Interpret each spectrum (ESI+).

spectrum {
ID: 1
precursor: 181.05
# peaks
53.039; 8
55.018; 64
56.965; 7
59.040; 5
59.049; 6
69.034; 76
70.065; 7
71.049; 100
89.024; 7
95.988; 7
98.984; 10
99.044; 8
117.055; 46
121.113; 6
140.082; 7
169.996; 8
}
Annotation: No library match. No confident formula. Low-mass fragments fit 117.055 C5H9O3+, 99.044 C5H7O2+, 71.049 C4H7O+, 69.034 C4H5O+, 59.049 C3H7O+, 55.018 C3H3O+, 53.039 C4H5+. tR 470 s.

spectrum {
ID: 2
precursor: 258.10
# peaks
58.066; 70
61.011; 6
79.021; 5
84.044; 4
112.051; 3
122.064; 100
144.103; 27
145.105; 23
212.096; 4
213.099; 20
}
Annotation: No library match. No confident formula. Low-mass fragments fit 58.066 C3H8N+. tR 566 s.

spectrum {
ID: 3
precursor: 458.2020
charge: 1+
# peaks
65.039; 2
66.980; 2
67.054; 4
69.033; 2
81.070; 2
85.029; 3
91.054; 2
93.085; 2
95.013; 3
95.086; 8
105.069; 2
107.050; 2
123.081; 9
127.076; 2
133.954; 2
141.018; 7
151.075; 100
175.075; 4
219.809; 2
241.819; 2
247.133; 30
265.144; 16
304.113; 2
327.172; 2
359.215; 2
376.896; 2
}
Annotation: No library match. No confident formula. Low-mass fragments fit 123.081 C8H11O+, 95.086 C7H11+. tR 572 s.

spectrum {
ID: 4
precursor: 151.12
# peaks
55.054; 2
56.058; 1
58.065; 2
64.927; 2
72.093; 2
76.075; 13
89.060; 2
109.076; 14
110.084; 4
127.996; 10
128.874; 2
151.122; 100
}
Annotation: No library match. No confident formula. Low-mass fragments fit 76.075 C3H10NO+, 58.065 C3H8N+, 55.054 C4H7+. tR 598 s.

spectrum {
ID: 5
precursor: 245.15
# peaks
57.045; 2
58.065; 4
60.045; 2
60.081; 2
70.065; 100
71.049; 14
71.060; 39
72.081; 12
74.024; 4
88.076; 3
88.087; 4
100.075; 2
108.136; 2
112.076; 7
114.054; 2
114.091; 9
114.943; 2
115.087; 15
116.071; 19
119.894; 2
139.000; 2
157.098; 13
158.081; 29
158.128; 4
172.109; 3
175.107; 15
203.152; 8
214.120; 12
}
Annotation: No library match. No confident formula. Low-mass fragments fit 158.081 C7H12NO3+, 116.071 C5H10NO2+, 115.087 C5H11N2O+, 114.091 C6H12NO+, 112.076 C6H10NO+, 72.081 C4H10N+, 71.060 C3H7N2+, 71.049 C4H7O+, 70.065 C4H8N+. Possible markers: 70.065 (proline immonium). tR 606 s.

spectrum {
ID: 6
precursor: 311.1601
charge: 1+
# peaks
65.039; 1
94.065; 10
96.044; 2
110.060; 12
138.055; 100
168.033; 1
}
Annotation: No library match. No confident formula. Low-mass fragments fit 138.055 C7H8NO2+, 110.060 C6H8NO+, 94.065 C6H8N+. tR 612 s.

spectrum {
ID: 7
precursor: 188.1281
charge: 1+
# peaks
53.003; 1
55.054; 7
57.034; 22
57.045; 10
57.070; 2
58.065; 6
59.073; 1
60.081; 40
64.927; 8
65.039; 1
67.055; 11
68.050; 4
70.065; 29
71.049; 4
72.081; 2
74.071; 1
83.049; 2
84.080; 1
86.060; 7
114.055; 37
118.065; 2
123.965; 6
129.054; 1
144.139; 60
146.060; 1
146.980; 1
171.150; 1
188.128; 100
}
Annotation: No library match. No confident formula. Low-mass fragments fit 114.055 C5H8NO2+, 86.060 C4H8NO+, 71.049 C4H7O+, 70.065 C4H8N+, 68.050 C4H6N+, 67.055 C5H7+, 60.081 C3H10N+, 58.065 C3H8N+, 57.034 C3H5O+, 55.054 C4H7+. Possible markers: 70.065 (proline immonium). tR 636 s.

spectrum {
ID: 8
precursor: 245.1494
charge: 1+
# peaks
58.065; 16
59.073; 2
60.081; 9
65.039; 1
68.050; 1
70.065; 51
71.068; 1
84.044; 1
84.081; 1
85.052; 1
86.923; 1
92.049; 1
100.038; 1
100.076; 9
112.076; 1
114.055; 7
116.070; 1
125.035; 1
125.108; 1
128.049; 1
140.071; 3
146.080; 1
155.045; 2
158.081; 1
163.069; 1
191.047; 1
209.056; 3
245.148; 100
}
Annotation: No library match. No confident formula. Low-mass fragments fit 140.071 C7H10NO2+, 114.055 C5H8NO2+, 100.076 C5H10NO+, 70.065 C4H8N+, 60.081 C3H10N+, 58.065 C3H8N+. Possible markers: 70.065 (proline immonium). tR 644 s.

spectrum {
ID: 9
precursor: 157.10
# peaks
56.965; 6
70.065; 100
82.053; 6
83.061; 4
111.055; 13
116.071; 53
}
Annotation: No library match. No confident formula. tR 662 s.

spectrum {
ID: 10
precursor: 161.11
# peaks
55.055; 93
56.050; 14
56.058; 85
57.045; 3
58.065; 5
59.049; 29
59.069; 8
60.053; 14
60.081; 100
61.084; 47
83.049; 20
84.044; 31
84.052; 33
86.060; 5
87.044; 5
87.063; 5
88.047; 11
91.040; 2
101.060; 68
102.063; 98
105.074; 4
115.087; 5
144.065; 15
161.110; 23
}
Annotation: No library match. No confident formula. Low-mass fragments fit 60.081 C3H10N+, 56.050 C3H6N+, 55.055 C4H7+. tR 663 s.

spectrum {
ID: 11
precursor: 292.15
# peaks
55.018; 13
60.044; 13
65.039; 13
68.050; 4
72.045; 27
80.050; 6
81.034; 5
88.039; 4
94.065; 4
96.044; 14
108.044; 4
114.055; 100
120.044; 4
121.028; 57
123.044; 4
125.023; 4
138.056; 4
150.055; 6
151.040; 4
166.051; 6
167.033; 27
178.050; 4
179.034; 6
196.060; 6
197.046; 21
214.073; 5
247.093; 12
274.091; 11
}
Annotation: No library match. No confident formula. Low-mass fragments fit 114.055 C5H8NO2+, 96.044 C5H6NO+, 80.050 C5H6N+, 72.045 C3H6NO+, 65.039 C5H5+, 60.044 C2H6NO+, 55.018 C3H3O+. tR 679 s.

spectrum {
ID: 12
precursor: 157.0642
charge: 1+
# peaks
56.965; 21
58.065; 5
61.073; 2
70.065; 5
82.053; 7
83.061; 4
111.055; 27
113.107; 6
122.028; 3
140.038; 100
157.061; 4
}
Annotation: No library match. No confident formula. tR 686 s.

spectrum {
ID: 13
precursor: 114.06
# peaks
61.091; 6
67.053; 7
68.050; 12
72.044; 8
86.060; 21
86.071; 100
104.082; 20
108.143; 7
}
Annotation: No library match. No confident formula. tR 717 s.

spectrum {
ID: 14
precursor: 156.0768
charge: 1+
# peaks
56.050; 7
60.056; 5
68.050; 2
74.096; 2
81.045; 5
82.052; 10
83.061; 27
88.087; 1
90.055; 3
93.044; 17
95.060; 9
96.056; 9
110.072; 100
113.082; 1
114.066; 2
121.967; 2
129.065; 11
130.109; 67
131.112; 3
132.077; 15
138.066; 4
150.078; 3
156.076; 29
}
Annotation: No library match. No confident formula. Low-mass fragments fit 129.065 C5H9N2O2+, 96.056 C4H6N3+, 95.060 C5H7N2+, 93.044 C5H5N2+, 83.061 C4H7N2+, 56.050 C3H6N+. tR 726 s.

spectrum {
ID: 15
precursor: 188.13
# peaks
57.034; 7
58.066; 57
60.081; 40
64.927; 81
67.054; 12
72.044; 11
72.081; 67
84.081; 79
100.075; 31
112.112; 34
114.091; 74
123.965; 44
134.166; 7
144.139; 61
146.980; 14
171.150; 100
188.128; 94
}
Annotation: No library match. No confident formula. Low-mass fragments fit 144.139 C8H18NO+, 112.112 C7H14N+, 84.081 C5H10N+, 72.081 C4H10N+, 72.044 C3H6NO+, 67.054 C5H7+, 60.081 C3H10N+, 58.066 C3H8N+, 57.034 C3H5O+. Possible markers: 84.081 (lysine or pipecolate immonium). tR 764 s.

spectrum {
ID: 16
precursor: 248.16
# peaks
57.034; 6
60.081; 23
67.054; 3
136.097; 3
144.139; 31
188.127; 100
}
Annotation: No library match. No confident formula. Low-mass fragments fit 144.139 C8H18NO+, 60.081 C3H10N+, 57.034 C3H5O+. tR 766 s.

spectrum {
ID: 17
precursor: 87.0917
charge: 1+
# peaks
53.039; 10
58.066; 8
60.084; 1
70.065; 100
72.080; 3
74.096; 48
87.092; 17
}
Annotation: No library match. No confident formula. Low-mass fragments fit 70.065 C4H8N+, 58.066 C3H8N+. Possible markers: 70.065 (proline immonium). tR 866 s.

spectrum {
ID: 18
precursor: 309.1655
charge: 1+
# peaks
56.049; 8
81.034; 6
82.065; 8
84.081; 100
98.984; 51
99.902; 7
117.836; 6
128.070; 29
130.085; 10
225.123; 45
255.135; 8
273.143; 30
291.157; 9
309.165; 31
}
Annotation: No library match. No confident formula. Low-mass fragments fit 84.081 C5H10N+, 82.065 C5H8N+, 81.034 C5H5O+, 56.049 C3H6N+. Possible markers: 84.081 (lysine or pipecolate immonium). tR 920 s.

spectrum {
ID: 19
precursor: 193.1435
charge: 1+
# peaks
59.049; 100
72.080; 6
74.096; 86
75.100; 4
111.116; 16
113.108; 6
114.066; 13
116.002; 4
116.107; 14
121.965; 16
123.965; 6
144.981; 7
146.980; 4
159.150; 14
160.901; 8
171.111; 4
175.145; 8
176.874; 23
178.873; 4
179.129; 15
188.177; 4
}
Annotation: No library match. No confident formula. Low-mass fragments fit 116.107 C6H14NO+, 74.096 C4H12N+, 72.080 C4H10N+, 59.049 C3H7O+. tR 941 s.

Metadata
Organism or sample type: Homo sapiens
Mass spectrometer: Q Exactive
Sample metadata: extract: chloroform/methanol/water (1:3:1); method: pHILIC, Q Exactive, positive mode MS/MS; smoking: NonSmoker; clinical group: resistant hypertension patients; material: urine
Title: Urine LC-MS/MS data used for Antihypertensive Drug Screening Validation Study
